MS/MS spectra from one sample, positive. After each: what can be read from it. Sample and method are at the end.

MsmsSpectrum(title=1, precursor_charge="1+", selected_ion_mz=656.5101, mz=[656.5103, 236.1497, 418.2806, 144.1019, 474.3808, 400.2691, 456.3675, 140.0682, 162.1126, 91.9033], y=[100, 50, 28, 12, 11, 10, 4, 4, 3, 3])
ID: Ion C37H70NO8+, likely [M+H]+ of C37H69NO8; structure open. Estimated probability 0.74. Elutes at 7.6 min.
Peak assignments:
  m/z 656.5103 C37H70NO8+ (precursor)
  m/z 474.3808 C26H52NO6+
  m/z 456.3675 C26H50NO5+
  m/z 418.2806 C21H40NO7+
  m/z 400.2691 C21H38NO6+
  m/z 236.1497 C10H22NO5+
  m/z 162.1126 C7H16NO3+
  m/z 144.1019 C7H14NO2+

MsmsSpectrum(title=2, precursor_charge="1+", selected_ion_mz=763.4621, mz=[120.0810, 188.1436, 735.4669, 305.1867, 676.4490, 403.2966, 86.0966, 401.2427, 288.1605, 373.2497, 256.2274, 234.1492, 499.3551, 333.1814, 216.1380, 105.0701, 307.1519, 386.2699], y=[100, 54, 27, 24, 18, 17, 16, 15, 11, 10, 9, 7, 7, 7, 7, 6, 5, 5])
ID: Ion C43H63N4O8+, likely [M+H]+ of C43H62N4O8; structure open. Estimated probability 0.83. Elutes at 7.6 min.
Peak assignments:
  m/z 735.4669 C42H63N4O7+ (loss of CO)
  m/z 499.3551 C30H47N2O4+
  m/z 403.2966 C24H39N2O3+
  m/z 401.2427 C23H33N2O4+
  m/z 386.2699 C24H36NO3+
  m/z 373.2497 C22H33N2O3+
  m/z 333.1814 C18H25N2O4+
  m/z 305.1867 C17H25N2O3+
  m/z 288.1605 C17H22NO3+
  m/z 256.2274 C15H30NO2+
  m/z 234.1492 C14H20NO2+
  m/z 216.1380 C14H18NO+
  m/z 188.1436 C13H18N+
  m/z 120.0810 C8H10N+
  m/z 105.0701 C8H9+
  m/z 86.0966 C5H12N+

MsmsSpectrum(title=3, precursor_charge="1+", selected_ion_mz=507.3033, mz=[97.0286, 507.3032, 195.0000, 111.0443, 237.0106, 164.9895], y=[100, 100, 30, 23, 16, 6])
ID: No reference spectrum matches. No formula scored well. Fragments with one fitting formula: 111.0443 C6H7O2+, 97.0286 C5H5O2+. Elutes at 7.6 min.

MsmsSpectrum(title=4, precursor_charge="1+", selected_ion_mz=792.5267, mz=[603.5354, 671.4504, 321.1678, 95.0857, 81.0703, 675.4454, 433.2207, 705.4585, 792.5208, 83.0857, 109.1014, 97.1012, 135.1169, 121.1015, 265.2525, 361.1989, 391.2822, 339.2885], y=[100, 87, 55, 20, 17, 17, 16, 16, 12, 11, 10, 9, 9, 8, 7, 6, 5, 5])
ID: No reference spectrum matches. No formula scored well. Fragments with one fitting formula: 135.1169 C10H15+, 121.1015 C9H13+, 109.1014 C8H13+, 97.1012 C7H13+, 95.0857 C7H11+, 83.0857 C6H11+, 81.0703 C6H9+. Elutes at 7.7 min.

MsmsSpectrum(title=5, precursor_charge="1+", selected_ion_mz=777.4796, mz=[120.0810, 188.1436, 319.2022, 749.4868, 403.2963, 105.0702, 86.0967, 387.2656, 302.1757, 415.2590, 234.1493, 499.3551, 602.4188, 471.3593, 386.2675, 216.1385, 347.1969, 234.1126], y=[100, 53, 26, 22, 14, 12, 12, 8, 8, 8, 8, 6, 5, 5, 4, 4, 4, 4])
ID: Ion C44H65N4O8+, likely [M+H]+ of C44H64N4O8; structure open. Estimated probability 0.81. Elutes at 7.7 min.
Peak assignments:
  m/z 749.4868 C43H65N4O7+ (loss of CO)
  m/z 499.3551 C30H47N2O4+
  m/z 471.3593 C29H47N2O3+
  m/z 415.2590 C24H35N2O4+
  m/z 403.2963 C24H39N2O3+
  m/z 387.2656 C23H35N2O3+
  m/z 347.1969 C19H27N2O4+
  m/z 319.2022 C18H27N2O3+
  m/z 302.1757 C18H24NO3+
  m/z 234.1493 C14H20NO2+
  m/z 234.1126 C13H16NO3+
  m/z 216.1385 C14H18NO+
  m/z 188.1436 C13H18N+
  m/z 120.0810 C8H10N+
  m/z 105.0702 C8H9+
  m/z 86.0967 C5H12N+

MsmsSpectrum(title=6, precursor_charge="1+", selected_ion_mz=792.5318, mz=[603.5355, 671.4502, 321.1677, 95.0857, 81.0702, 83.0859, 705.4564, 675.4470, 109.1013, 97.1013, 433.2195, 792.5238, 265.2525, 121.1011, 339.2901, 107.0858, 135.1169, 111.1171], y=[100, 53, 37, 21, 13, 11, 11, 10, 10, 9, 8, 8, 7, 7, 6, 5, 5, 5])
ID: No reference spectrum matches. No formula scored well. Fragments with one fitting formula: 135.1169 C10H15+, 121.1011 C9H13+, 109.1013 C8H13+, 107.0858 C8H11+, 97.1013 C7H13+, 95.0857 C7H11+, 83.0859 C6H11+, 81.0702 C6H9+. Elutes at 7.7 min.

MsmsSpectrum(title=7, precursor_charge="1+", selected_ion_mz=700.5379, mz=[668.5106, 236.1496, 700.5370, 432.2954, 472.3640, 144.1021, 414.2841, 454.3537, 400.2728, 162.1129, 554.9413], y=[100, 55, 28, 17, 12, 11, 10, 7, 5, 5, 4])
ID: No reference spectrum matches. Formula candidates: C39H74NO9+ (75% of fragment height). If right, neutral C39H73NO9, [M+H]+. Assuming C39H74NO9+: main product ions: 668.5106 C38H70NO8+, 472.3640 C26H50NO6+, 454.3537 C26H48NO5+, 432.2954 C22H42NO7+, 414.2841 C22H40NO6+, 236.1496 C10H22NO5+, 162.1129 C7H16NO3+, 144.1021 C7H14NO2+. Losses from the precursor: CH4O to 668.5106. Elutes at 7.7 min.

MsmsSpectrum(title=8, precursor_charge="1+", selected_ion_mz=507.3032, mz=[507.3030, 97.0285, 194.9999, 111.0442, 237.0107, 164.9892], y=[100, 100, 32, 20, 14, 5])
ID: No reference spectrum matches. No formula scored well. Fragments with one fitting formula: 111.0442 C6H7O2+, 97.0285 C5H5O2+. Elutes at 7.7 min.

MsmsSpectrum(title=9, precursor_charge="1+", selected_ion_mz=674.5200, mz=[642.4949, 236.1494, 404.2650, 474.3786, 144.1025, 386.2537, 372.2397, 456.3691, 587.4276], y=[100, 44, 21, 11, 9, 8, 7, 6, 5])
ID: Ion formula probably C37H72NO9+. This ion alone may not settle the call. Estimated probability 0.73. Elutes at 7.7 min.
Peak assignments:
  m/z 642.4949 C36H68NO8+ (loss of CH4O)
  m/z 474.3786 C26H52NO6+
  m/z 456.3691 C26H50NO5+
  m/z 404.2650 C20H38NO7+
  m/z 386.2537 C20H36NO6+
  m/z 372.2397 C19H34NO6+
  m/z 236.1494 C10H22NO5+
  m/z 144.1025 C7H14NO2+

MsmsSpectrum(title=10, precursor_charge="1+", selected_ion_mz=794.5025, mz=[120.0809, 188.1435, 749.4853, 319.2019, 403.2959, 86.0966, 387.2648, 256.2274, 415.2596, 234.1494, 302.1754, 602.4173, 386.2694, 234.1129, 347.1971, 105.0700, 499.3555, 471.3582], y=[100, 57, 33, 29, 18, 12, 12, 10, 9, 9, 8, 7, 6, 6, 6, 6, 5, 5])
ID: Ion C44H68N5O8+, likely [M+NH4]+ of C44H64N4O8; structure open. Estimated probability 0.76. Elutes at 7.7 min.
Peak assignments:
  m/z 749.4853 C43H65N4O7+ (loss of CH3NO)
  m/z 602.4173 C34H56N3O6+
  m/z 499.3555 C30H47N2O4+
  m/z 471.3582 C29H47N2O3+
  m/z 415.2596 C24H35N2O4+
  m/z 403.2959 C24H39N2O3+
  m/z 387.2648 C23H35N2O3+
  m/z 386.2694 C24H36NO3+
  m/z 347.1971 C19H27N2O4+
  m/z 319.2019 C18H27N2O3+
  m/z 302.1754 C18H24NO3+
  m/z 256.2274 C15H30NO2+
  m/z 234.1494 C14H20NO2+
  m/z 234.1129 C13H16NO3+
  m/z 188.1435 C13H18N+
  m/z 120.0809 C8H10N+
  m/z 105.0700 C8H9+
  m/z 86.0966 C5H12N+

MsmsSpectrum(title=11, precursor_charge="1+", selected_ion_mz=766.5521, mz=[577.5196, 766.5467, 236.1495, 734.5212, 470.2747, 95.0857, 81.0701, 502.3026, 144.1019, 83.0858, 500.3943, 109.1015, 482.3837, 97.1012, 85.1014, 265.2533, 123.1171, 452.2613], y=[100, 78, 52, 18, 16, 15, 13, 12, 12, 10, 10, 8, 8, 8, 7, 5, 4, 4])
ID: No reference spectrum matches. No formula scored well. Fragments with one fitting formula: 144.1019 C7H14NO2+, 109.1015 C8H13+, 97.1012 C7H13+, 95.0857 C7H11+, 85.1014 C6H13+, 83.0858 C6H11+, 81.0701 C6H9+. Elutes at 7.7 min.

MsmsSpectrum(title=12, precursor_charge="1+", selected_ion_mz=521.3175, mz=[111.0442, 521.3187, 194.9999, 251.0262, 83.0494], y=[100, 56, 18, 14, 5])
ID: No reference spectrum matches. No formula scored well. Fragments with one fitting formula: 111.0442 C6H7O2+, 83.0494 C5H7O+. Elutes at 7.8 min.

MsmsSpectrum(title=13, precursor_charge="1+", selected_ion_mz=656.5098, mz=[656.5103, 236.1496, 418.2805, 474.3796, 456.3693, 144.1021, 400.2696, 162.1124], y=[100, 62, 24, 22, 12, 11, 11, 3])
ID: Ion C37H70NO8+, likely [M+H]+ of C37H69NO8; structure open. Estimated probability 0.75. Elutes at 7.8 min.
Peak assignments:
  m/z 656.5103 C37H70NO8+ (precursor)
  m/z 474.3796 C26H52NO6+
  m/z 456.3693 C26H50NO5+
  m/z 418.2805 C21H40NO7+
  m/z 400.2696 C21H38NO6+
  m/z 236.1496 C10H22NO5+
  m/z 162.1124 C7H16NO3+
  m/z 144.1021 C7H14NO2+

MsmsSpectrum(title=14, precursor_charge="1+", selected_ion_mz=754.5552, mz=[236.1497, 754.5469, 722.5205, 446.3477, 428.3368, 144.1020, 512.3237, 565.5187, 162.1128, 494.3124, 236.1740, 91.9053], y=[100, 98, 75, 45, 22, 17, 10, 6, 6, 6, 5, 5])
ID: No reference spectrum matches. Formula candidates: C41H76N3O9+ (90% of fragment height). Fragments with one fitting formula: 162.1128 C7H16NO3+, 144.1020 C7H14NO2+. Elutes at 7.8 min.

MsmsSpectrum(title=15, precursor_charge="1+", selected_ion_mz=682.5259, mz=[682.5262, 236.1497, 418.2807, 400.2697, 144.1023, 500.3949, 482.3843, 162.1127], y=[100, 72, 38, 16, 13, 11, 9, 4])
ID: Ion formula probably C39H72NO8+. Elutes at 7.8 min.
Peak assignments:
  m/z 682.5262 C39H72NO8+ (precursor)
  m/z 500.3949 C28H54NO6+
  m/z 482.3843 C28H52NO5+
  m/z 418.2807 C21H40NO7+
  m/z 400.2697 C21H38NO6+
  m/z 236.1497 C10H22NO5+
  m/z 162.1127 C7H16NO3+
  m/z 144.1023 C7H14NO2+

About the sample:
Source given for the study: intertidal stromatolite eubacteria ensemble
Acquired on: Q Exactive
Preparation in this study: Stromatolite extracts and Combiflash C18 fractions analysed by LC-MS/MS on a Q Exactive.
Run details: setting: intertidal pool
Study: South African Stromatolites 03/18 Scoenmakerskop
